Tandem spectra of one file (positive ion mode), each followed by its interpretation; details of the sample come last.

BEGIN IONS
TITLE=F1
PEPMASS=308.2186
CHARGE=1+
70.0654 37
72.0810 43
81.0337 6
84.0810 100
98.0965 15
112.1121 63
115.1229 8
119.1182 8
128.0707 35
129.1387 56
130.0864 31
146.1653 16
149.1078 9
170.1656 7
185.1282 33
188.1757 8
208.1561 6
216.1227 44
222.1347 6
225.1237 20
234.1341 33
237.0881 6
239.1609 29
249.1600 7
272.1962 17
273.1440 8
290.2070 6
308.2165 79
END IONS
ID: Losses from the precursor: C6H10O5 to 146.1653. Small ions: 170.1656 C9H20N3+, 146.1653 C7H20N3+, 130.0864 C6H12NO2+, 129.1387 C7H17N2+, 128.0707 C6H10NO2+, 119.1182 C5H15N2O+, 115.1229 C6H15N2+, 112.1121 C7H14N+, 98.0965 C6H12N+, 84.0810 C5H10N+, 81.0337 C5H5O+, 72.0810 C4H10N+, 70.0654 C4H8N+. Possible markers: 84.0810 (lysine or pipecolate immonium), 70.0654 (proline immonium). RT 18 s.

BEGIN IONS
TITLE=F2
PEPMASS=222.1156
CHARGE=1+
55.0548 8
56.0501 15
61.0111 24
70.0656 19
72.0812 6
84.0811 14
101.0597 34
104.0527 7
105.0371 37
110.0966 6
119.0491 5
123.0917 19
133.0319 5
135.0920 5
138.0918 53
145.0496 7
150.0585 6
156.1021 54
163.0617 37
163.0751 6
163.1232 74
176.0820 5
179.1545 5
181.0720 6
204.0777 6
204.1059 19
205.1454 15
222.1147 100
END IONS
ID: Likely formula C9H19NO3S ([M+H]+, ion C9H20NO3S+). Confidence 0.93. RT 27 s.
Peaks: 222.1147 C9H20NO3S+ precursor | 204.1059 C9H18NO2S+ | 156.1021 C8H14NO2+ | 150.0585 C5H12NO2S+ | 138.0918 C8H12NO+ | 133.0319 C5H9O2S+ | 119.0491 C8H7O+ | 110.0966 C7H12N+ | 105.0371 C4H9OS+ | 104.0527 C4H10NS+ | 101.0597 C5H9O2+ | 84.0811 C5H10N+ | 72.0812 C4H10N+ | 70.0656 C4H8N+ | 61.0111 C2H5S+ | 56.0501 C3H6N+ | 55.0548 C4H7+

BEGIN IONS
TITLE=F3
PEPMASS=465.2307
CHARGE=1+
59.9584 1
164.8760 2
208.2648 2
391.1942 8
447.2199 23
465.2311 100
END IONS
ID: Losses from the precursor: H2O to 447.2199. Candidate ion formulas, none certain: C25H37O6S+ (score 0.85, explains 68%). The first would be C25H36O6S as [M+H]+. Assuming C25H37O6S+: peaks explained: 447.2199 C25H35O5S+, 391.1942 C22H31O4S+. RT 31 s.

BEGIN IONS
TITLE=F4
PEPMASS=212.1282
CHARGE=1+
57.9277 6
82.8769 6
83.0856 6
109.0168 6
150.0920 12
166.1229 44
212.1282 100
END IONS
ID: Likely formula C11H17NO3 ([M+H]+, ion C11H18NO3+). Confidence 0.70. RT 117 s.
Peaks: 212.1282 C11H18NO3+ precursor | 166.1229 C10H16NO+ | 150.0920 C9H12NO+ | 109.0168 C5H3NO2+• | 83.0856 C6H11+

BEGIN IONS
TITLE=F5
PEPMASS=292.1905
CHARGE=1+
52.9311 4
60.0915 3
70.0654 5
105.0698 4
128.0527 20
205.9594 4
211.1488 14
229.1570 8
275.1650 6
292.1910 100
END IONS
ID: Best ion formula, uncertain: C17H26NO3+. RT 144 s.

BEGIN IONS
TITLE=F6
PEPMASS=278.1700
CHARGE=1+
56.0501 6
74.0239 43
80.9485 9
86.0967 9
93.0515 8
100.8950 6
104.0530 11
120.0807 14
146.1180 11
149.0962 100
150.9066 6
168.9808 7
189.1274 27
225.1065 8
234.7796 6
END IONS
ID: Small ions: 146.1180 C7H16NO2+, 120.0807 C8H10N+, 86.0967 C5H12N+, 74.0239 C2H4NO2+, 56.0501 C3H6N+. RT 179 s.

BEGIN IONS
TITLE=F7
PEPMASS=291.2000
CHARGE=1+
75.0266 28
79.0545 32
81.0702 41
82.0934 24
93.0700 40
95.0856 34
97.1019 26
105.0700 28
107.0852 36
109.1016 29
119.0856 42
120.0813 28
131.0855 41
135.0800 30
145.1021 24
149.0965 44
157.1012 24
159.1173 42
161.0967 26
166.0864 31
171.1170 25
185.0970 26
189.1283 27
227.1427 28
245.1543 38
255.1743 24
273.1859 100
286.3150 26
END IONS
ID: Small ions: 97.1019 C7H13+, 81.0702 C6H9+, 79.0545 C6H7+. RT 205 s.

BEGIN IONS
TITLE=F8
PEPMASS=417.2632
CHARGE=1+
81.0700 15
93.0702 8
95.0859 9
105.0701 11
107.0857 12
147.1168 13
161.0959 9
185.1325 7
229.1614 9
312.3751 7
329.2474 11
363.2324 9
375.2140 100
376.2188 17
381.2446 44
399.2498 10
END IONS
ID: Best ion formula, uncertain: C25H37O5+. A better scan would help confirm this. RT 222 s.

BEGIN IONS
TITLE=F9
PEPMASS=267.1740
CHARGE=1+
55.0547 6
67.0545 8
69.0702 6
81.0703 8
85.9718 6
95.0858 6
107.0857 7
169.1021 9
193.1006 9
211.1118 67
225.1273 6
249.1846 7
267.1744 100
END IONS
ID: Likely Methyltrienolone, CC1(O)CCC2C3CCC4=CC(=O)CCC4=C3C=CC21C (C19H24O2, [M+H-H2O]+). Likely class: Steroids and steroid derivatives. Confidence 0.87. RT 230 s.
Peaks: 267.1744 C19H23O+ precursor | 225.1273 C16H17O+ | 211.1118 C15H15O+ | 193.1006 C15H13+ | 169.1021 C13H13+ | 107.0857 C8H11+ | 95.0858 C7H11+ | 81.0703 C6H9+ | 69.0702 C5H9+ | 67.0545 C5H7+ | 55.0547 C4H7+
Candidates for C19H24O2 [M+H-H2O]+, with the chance of each: Methyltrienolone, CC1(O)CCC2C3CCC4=CC(=O)CCC4=C3C=CC21C 87% | other 13%

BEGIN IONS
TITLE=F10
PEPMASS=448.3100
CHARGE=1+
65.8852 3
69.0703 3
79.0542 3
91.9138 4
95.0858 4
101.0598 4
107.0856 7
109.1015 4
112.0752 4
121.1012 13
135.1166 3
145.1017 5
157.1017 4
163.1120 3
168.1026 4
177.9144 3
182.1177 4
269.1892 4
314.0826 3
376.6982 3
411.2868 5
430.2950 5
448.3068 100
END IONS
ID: Small ions: 168.1026 C9H14NO2+, 163.1120 C11H15O+, 157.1017 C12H13+, 145.1017 C11H13+, 135.1166 C10H15+, 121.1012 C9H13+, 109.1015 C8H13+, 107.0856 C8H11+, 101.0598 C5H9O2+, 95.0858 C7H11+, 79.0542 C6H7+, 69.0703 C5H9+. RT 231 s.

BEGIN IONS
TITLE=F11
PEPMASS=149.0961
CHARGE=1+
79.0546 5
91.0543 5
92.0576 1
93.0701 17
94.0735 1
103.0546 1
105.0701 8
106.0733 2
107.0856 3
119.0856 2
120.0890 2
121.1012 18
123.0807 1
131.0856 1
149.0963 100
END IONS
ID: Likely formula C10H12O ([M+H]+, ion C10H13O+). Confidence 0.71. RT 243 s.
Peaks: 149.0963 C10H13O+ precursor | 131.0856 C10H11+ | 123.0807 C8H11O+ | 121.1012 C9H13+ | 119.0856 C9H11+ | 107.0856 C8H11+ | 105.0701 C8H9+ | 103.0546 C8H7+ | 93.0701 C7H9+ | 91.0543 C7H7+ | 79.0546 C6H7+
Candidates for C10H12O [M+H]+, with the chance of each: Mesitaldehyde, Cc1cc(C)c(C=O)c(C)c1 5% | Cuminaldehyde, CC(C)c1ccc(C=O)cc1 3% | 2,4,5-trimethylbenzaldehyde, Cc1cc(C)c(C=O)cc1C 3% | other 89%

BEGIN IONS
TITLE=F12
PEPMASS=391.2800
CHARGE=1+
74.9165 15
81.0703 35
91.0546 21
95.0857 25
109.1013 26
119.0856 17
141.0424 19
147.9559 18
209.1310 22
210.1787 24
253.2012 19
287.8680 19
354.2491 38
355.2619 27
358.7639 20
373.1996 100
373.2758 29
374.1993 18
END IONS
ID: Small ions: 119.0856 C9H11+, 109.1013 C8H13+, 95.0857 C7H11+, 91.0546 C7H7+, 81.0703 C6H9+. Possible markers: 91.0546 (benzyl or tropylium). RT 243 s.

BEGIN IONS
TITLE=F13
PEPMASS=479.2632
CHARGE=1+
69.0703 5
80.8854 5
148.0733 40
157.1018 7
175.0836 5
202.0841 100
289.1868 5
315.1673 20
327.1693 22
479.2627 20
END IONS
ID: Small ions: 157.1018 C12H13+, 69.0703 C5H9+. RT 261 s.

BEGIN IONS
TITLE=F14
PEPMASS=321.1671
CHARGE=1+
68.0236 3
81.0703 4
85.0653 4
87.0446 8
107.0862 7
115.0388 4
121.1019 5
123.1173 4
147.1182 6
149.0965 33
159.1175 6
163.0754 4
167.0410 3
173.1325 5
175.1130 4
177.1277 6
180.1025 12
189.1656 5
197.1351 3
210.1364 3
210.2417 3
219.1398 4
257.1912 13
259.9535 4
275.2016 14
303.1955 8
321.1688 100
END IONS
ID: Likely formula C16H26O5 ([M+Na]+, ion C16H26NaO5+). A better scan would help confirm this. Confidence 0.80. RT 271 s.
Peaks: 321.1688 C16H26NaO5+ precursor | 177.1277 C12H17O+ | 173.1325 C13H17+ | 163.0754 C10H11O2+ | 159.1175 C12H15+ | 149.0965 C10H13O+ | 123.1173 C9H15+ | 121.1019 C9H13+ | 115.0388 C5H7O3+ | 107.0862 C8H11+ | 87.0446 C4H7O2+ | 85.0653 C5H9O+ | 81.0703 C6H9+

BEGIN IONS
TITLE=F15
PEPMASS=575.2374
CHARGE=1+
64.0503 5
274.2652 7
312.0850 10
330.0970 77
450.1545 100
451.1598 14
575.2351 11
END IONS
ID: Candidate ion formulas, none certain: C24H39N4O10S+ (score 0.35, explains 100%). RT 297 s.

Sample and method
Organism: Rattus norvegicus
MS platform: Q Exactive
Study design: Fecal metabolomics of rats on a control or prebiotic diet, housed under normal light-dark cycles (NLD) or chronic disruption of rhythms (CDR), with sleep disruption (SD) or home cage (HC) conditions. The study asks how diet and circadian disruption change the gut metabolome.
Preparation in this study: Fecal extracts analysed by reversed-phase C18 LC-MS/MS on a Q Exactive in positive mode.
Run details: setting: chronic disruption of rhythms; material: feces; treatment: control diet
Title: ONR Primary - Rat - fecal
Repository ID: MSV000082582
